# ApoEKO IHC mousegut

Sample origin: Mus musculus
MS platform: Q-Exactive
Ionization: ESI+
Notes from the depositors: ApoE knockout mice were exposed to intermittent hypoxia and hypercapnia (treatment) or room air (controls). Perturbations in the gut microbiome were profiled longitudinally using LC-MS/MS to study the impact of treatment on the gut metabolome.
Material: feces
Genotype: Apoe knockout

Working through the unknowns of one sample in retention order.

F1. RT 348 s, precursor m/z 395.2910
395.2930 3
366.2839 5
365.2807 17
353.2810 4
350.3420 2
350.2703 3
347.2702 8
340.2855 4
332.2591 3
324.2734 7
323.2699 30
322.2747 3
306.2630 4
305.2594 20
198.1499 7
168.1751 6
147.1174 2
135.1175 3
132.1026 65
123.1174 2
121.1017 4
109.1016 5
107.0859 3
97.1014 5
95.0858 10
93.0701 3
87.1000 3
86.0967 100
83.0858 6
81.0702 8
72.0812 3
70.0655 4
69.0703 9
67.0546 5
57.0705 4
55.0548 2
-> Best ion formula, uncertain: C22H39N2O4+. Estimated probability 0.69.
Peak formulas, by exact mass: m/z 67.0546 C5H7+; m/z 69.0703 C5H9+; m/z 81.0702 C6H9+; m/z 83.0858 C6H11+; m/z 86.0967 C5H12N+; m/z 95.0858 C7H11+; m/z 97.1014 C7H13+; m/z 109.1016 C8H13+; m/z 121.1017 C9H13+; m/z 132.1026 C6H14NO2+; m/z 168.1751 C11H22N+; m/z 198.1499 C11H20NO2+; m/z 305.2594 C19H33N2O+ loss of C3H6O3; m/z 323.2699 C19H35N2O2+ loss of C3H4O2; m/z 340.2855 C20H38NO3+ loss of C2HNO; m/z 347.2702 C21H35N2O2+ loss of CH4O2; m/z 365.2807 C21H37N2O3+ loss of CH2O; m/z 395.2930 C22H39N2O4+ precursor

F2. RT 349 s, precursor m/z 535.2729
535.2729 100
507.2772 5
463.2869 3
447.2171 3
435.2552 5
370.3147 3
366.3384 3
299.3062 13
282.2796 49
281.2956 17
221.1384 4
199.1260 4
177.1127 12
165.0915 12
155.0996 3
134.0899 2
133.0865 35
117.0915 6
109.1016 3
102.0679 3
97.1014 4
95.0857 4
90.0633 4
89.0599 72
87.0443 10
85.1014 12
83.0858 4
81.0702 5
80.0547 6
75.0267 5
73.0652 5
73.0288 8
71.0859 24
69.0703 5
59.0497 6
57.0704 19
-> Small ions: 133.0865 C6H13O3+, 117.0915 C6H13O2+, 97.1014 C7H13+, 95.0857 C7H11+, 89.0599 C4H9O2+, 87.0443 C4H7O2+, 85.1014 C6H13+, 83.0858 C6H11+, 81.0702 C6H9+, 73.0652 C4H9O+, 73.0288 C3H5O2+, 71.0859 C5H11+, 69.0703 C5H9+, 59.0497 C3H7O+, 57.0704 C4H9+. Often a marker: 133.0865 (polyethylene glycol unit), 89.0599 (polyethylene glycol unit); isomers are possible. Formula: undetermined. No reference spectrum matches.

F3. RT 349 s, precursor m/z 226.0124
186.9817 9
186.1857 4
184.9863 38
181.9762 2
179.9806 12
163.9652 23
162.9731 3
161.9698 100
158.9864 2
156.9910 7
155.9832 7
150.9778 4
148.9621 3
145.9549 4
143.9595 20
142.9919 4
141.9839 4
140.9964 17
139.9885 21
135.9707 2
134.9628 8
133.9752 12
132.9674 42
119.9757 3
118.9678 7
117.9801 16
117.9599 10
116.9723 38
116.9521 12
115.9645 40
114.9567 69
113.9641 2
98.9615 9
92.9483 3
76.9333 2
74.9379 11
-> Likely inorganic or metal-containing ion. Estimated probability 0.80.

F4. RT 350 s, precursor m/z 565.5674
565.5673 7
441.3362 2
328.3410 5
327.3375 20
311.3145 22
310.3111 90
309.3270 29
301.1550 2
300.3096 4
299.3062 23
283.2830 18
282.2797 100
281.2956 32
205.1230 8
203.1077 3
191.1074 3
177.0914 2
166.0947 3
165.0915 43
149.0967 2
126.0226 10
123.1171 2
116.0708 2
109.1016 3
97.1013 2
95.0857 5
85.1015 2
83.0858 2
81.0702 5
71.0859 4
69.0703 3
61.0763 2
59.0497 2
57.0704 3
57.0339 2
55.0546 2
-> [M+H]+ of C36H72N2O2; probably N-[2-(hexadecanoylamino)ethyl]octadecanamide, CCCCCCCCCCCCCCCCCC(=O)NCCNC(=O)CCCCCCCCCCCCCCC or a near isomer. Estimated probability 0.71.
Peak formulas, by exact mass: m/z 81.0702 C6H9+; m/z 95.0857 C7H11+; m/z 165.0915 C10H13O2+; m/z 281.2956 C18H37N2+; m/z 282.2797 C18H36NO+; m/z 299.3062 C18H39N2O+; m/z 309.3270 C20H41N2+; m/z 310.3111 C20H40NO+; m/z 327.3375 C20H43N2O+; m/z 565.5673 C36H73N2O2+ precursor
Candidates for C36H72N2O2 [M+H]+, with the chance of each: N-[2-(hexadecanoylamino)ethyl]octadecanamide, CCCCCCCCCCCCCCCCCC(=O)NCCNC(=O)CCCCCCCCCCCCCCC (0.71); not listed (0.29)

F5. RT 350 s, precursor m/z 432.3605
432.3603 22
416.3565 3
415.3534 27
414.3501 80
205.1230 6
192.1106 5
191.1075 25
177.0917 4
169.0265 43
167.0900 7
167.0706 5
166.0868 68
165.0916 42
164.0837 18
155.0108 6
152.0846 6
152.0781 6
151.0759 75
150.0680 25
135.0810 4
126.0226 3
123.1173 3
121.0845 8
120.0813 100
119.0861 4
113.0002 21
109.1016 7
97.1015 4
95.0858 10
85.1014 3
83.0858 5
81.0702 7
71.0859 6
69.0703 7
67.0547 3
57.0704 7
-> Losses from the precursor: H2O to 414.3501. Small ions: 120.0813 C8H10N+, 109.1016 C8H13+, 95.0858 C7H11+, 83.0858 C6H11+, 81.0702 C6H9+, 71.0859 C5H11+, 69.0703 C5H9+, 57.0704 C4H9+. Often a marker: 120.0813 (phenylalanine immonium); isomers are possible. Candidate ion formulas, none certain: C26H46N3O2+, score 0.46. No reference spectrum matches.

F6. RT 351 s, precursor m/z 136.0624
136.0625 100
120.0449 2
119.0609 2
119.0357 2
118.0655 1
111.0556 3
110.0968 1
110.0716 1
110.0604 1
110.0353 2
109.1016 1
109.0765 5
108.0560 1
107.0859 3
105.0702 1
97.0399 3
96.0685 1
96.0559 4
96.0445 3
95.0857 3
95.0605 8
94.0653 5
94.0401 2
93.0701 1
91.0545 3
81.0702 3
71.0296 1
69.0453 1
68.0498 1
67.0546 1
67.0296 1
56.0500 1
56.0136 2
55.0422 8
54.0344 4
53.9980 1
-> Best ion formula, uncertain: C5H6N5+.

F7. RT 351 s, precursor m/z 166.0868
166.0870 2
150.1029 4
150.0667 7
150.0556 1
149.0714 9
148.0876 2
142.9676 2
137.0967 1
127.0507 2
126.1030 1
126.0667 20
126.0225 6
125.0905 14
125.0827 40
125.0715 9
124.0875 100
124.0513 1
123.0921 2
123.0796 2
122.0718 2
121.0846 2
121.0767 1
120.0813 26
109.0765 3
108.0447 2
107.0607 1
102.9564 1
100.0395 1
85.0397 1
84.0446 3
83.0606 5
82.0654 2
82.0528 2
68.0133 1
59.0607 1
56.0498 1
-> Best ion formula, uncertain: C9H12NO2+.

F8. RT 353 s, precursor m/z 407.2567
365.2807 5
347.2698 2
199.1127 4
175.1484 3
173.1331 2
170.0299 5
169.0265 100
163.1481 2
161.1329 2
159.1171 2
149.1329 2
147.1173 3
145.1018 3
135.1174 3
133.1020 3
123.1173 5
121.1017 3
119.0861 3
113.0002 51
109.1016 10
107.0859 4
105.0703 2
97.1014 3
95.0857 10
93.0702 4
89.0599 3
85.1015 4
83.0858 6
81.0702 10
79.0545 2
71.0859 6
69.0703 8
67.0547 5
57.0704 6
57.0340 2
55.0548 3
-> Likely formula C20H39O6P ([M+H]+, ion C20H40O6P+). Estimated probability 0.78.
Peak formulas, by exact mass: m/z 57.0704 C4H9+; m/z 67.0547 C5H7+; m/z 69.0703 C5H9+; m/z 71.0859 C5H11+; m/z 81.0702 C6H9+; m/z 83.0858 C6H11+; m/z 85.1015 C6H13+; m/z 95.0857 C7H11+; m/z 109.1016 C8H13+; m/z 113.0002 CH6O4P+; m/z 123.1173 C9H15+; m/z 169.0265 C4H10O5P+; m/z 199.1127 C14H15O+
Candidates, with the chance of each: CCCCCCCCCCCCCCCC(=O)OCC1COP(=O)(OC)O1 as [M+H]+ (in silico) (0.16); CCCCCCCCCCCCCCCC(=O)OCC(O)COP(=O)(O)OC as [M+H-H2O]+ (0.09); not listed (0.75)

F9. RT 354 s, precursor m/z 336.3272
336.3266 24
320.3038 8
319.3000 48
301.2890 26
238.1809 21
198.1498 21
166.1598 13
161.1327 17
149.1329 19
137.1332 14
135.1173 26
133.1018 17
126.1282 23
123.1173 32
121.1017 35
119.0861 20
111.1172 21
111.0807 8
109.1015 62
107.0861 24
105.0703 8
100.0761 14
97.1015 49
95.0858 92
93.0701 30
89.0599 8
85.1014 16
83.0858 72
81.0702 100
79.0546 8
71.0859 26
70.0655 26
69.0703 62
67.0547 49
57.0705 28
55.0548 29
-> Tentatively the lipid FA 22:2 amide (C22H41NO, [M+H]+). Estimated probability 0.60.
Peak formulas, by exact mass: m/z 55.0548 C4H7+; m/z 57.0705 C4H9+; m/z 67.0547 C5H7+; m/z 69.0703 C5H9+; m/z 70.0655 C4H8N+; m/z 71.0859 C5H11+; m/z 79.0546 C6H7+; m/z 81.0702 C6H9+; m/z 83.0858 C6H11+; m/z 85.1014 C6H13+; m/z 93.0701 C7H9+; m/z 95.0858 C7H11+; m/z 97.1015 C7H13+; m/z 100.0761 C5H10NO+; m/z 105.0703 C8H9+; m/z 107.0861 C8H11+; m/z 109.1015 C8H13+; m/z 111.0807 C7H11O+; m/z 111.1172 C8H15+; m/z 119.0861 C9H11+; m/z 121.1017 C9H13+; m/z 123.1173 C9H15+; m/z 126.1282 C8H16N+; m/z 133.1018 C10H13+; m/z 135.1173 C10H15+; m/z 137.1332 C10H17+; m/z 149.1329 C11H17+; m/z 161.1327 C12H17+; m/z 166.1598 C11H20N+; m/z 301.2890 C22H37+ loss of H2O + NH3; m/z 319.3000 C22H39O+ loss of NH3; m/z 336.3266 C22H42NO+ precursor

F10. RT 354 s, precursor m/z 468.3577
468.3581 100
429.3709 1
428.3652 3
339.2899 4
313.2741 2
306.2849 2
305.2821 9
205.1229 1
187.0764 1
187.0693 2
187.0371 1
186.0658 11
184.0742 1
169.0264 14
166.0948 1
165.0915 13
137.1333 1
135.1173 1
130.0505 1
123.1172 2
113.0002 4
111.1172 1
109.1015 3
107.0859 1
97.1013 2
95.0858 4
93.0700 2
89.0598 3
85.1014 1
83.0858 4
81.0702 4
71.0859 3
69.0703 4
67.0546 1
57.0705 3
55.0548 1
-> Small ions: 137.1333 C10H17+, 135.1173 C10H15+, 130.0505 C5H8NO3+, 123.1172 C9H15+, 111.1172 C8H15+, 109.1015 C8H13+, 107.0859 C8H11+, 97.1013 C7H13+, 95.0858 C7H11+, 93.0700 C7H9+, 89.0598 C4H9O2+, 85.1014 C6H13+, 83.0858 C6H11+, 81.0702 C6H9+, 71.0859 C5H11+, 69.0703 C5H9+, 57.0705 C4H9+, 55.0548 C4H7+. Often a marker: 89.0598 (polyethylene glycol unit); isomers are possible. Formula: undetermined. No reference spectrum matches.

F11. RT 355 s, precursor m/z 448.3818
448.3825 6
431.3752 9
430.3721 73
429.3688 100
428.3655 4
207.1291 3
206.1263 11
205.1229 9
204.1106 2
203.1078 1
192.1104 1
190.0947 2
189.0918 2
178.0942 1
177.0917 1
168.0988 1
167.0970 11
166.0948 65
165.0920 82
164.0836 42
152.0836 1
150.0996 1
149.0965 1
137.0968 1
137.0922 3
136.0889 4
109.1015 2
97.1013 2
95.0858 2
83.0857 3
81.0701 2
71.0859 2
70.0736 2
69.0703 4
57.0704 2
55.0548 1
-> Losses from the precursor: H2O to 430.3721. Small ions: 165.0920 C10H13O2+. Formula: undetermined. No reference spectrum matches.

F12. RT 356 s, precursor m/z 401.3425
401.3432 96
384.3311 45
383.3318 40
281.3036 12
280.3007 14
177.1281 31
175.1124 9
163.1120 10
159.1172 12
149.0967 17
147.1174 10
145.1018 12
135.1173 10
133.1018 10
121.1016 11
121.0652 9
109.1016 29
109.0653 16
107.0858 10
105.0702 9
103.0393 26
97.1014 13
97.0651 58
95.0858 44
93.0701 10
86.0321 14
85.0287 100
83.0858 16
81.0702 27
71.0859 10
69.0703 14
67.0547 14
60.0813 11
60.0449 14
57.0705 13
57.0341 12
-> Tentatively 7-alpha-hydroxy-4-cholesten-3-one, CC(C)CCCC(C)C1CCC2C3C(O)CC4=CC(=O)CCC4(C)C3CCC12C or a related isomer (C27H44O2, [M+H]+). Likely class: Steroids and steroid derivatives. Estimated probability 0.65.
Peak formulas, by exact mass: m/z 57.0341 C3H5O+; m/z 57.0705 C4H9+; m/z 67.0547 C5H7+; m/z 69.0703 C5H9+; m/z 71.0859 C5H11+; m/z 81.0702 C6H9+; m/z 83.0858 C6H11+; m/z 85.0287 C4H5O2+; m/z 93.0701 C7H9+; m/z 95.0858 C7H11+; m/z 97.0651 C6H9O+; m/z 97.1014 C7H13+; m/z 105.0702 C8H9+; m/z 107.0858 C8H11+; m/z 109.0653 C7H9O+; m/z 109.1016 C8H13+; m/z 121.0652 C8H9O+; m/z 121.1016 C9H13+; m/z 133.1018 C10H13+; m/z 135.1173 C10H15+; m/z 145.1018 C11H13+; m/z 147.1174 C11H15+; m/z 149.0967 C10H13O+; m/z 159.1172 C12H15+; m/z 163.1120 C11H15O+; m/z 175.1124 C12H15O+; m/z 177.1281 C12H17O+; m/z 383.3318 C27H43O+ loss of H2O; m/z 401.3432 C27H45O2+ precursor
Candidates for C27H44O2 [M+H]+, with the chance of each: 7-alpha-hydroxy-4-cholesten-3-one, CC(C)CCCC(C)C1CCC2C3C(O)CC4=CC(=O)CCC4(C)C3CCC12C (0.42); CC(C)CCCC(C)C1CCC2C3CCC4(O)C=CC(=O)CC4(C)C3CCC12C (0.07); 19-Hydroxycholest-4-en-3-one, CC(C)CCCC(C)C1CCC2C3CCC4=CC(=O)CCC4(CO)C3CCC12C (0.07); CC(C)CCCC(C)C1CCC2C3CC(=O)C4=CC(O)CCC4(C)C3CCC12C (in silico) (0.03); not listed (0.41)

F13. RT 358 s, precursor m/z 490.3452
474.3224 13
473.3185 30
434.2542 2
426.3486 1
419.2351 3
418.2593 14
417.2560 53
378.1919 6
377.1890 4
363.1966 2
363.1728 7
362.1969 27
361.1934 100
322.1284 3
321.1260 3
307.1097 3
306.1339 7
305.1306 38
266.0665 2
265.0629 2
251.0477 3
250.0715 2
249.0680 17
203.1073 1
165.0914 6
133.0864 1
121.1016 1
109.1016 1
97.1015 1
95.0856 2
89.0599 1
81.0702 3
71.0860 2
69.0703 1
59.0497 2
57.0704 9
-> Best ion formula, uncertain: C29H49NO3P+. Likely class: Benzene and substituted derivatives. This scan alone may not settle the call. Estimated probability 0.77.
Peak formulas, by exact mass: m/z 57.0704 C4H9+; m/z 249.0680 C13H14O3P+; m/z 305.1306 C17H22O3P+; m/z 361.1934 C21H30O3P+; m/z 417.2560 C25H38O3P+ loss of C4H11N; m/z 473.3185 C29H46O3P+ loss of NH3
Candidates for C29H45O3P [M+NH4]+, with the chance of each: bis(2,4-ditert-butylphenyl) methyl phosphite, COP(Oc1ccc(C(C)(C)C)cc1C(C)(C)C)Oc1ccc(C(C)(C)C)cc1C(C)(C)C (0.29); CC(C)(C)c1ccc(OP(C)(=O)Oc2ccc(C(C)(C)C)cc2C(C)(C)C)c(C(C)(C)C)c1 (0.08); not listed (0.63)

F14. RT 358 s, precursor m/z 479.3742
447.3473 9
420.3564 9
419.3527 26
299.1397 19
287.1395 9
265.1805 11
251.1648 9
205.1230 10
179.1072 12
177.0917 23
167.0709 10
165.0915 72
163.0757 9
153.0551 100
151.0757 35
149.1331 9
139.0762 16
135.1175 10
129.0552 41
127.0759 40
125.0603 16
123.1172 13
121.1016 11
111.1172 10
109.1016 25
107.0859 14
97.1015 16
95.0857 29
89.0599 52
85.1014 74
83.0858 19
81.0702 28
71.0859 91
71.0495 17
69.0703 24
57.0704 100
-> Best ion formula, uncertain: C29H51O5+. Estimated probability 0.78.
Peak formulas, by exact mass: m/z 57.0704 C4H9+; m/z 69.0703 C5H9+; m/z 71.0495 C4H7O+; m/z 71.0859 C5H11+; m/z 81.0702 C6H9+; m/z 83.0858 C6H11+; m/z 85.1014 C6H13+; m/z 95.0857 C7H11+; m/z 97.1015 C7H13+; m/z 107.0859 C8H11+; m/z 109.1016 C8H13+; m/z 111.1172 C8H15+; m/z 121.1016 C9H13+; m/z 123.1172 C9H15+; m/z 125.0603 C7H9O2+; m/z 127.0759 C7H11O2+; m/z 129.0552 C6H9O3+; m/z 135.1175 C10H15+; m/z 139.0762 C8H11O2+; m/z 149.1331 C11H17+; m/z 151.0757 C9H11O2+; m/z 153.0551 C8H9O3+; m/z 163.0757 C10H11O2+; m/z 165.0915 C10H13O2+; m/z 167.0709 C9H11O3+; m/z 177.0917 C11H13O2+; m/z 179.1072 C11H15O2+; m/z 205.1230 C13H17O2+; m/z 251.1648 C15H23O3+; m/z 265.1805 C16H25O3+; m/z 419.3527 C27H47O3+ loss of C2H4O2; m/z 447.3473 C28H47O4+ loss of CH4O

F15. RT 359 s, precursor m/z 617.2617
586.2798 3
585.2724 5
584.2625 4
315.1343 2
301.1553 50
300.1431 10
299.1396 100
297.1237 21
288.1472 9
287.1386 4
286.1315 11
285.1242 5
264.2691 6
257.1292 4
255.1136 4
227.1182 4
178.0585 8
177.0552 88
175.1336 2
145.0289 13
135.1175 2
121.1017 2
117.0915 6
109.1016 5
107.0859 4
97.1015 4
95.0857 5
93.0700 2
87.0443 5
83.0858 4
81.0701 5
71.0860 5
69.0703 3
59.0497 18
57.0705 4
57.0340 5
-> Best ion formula, uncertain: C33H37N4O8+. The call may need more than this one scan. Estimated probability 0.61.
Peak formulas, by exact mass: m/z 57.0340 C3H5O+; m/z 59.0497 C3H7O+; m/z 71.0860 C5H11+; m/z 81.0701 C6H9+; m/z 87.0443 C4H7O2+; m/z 95.0857 C7H11+; m/z 97.1015 C7H13+; m/z 109.1016 C8H13+; m/z 117.0915 C6H13O2+; m/z 145.0289 C9H5O2+; m/z 177.0552 C10H9O3+; m/z 285.1242 C16H17N2O3+; m/z 286.1315 C16H18N2O3+•; m/z 297.1237 C17H17N2O3+; m/z 299.1396 C17H19N2O3+; m/z 301.1553 C17H21N2O3+
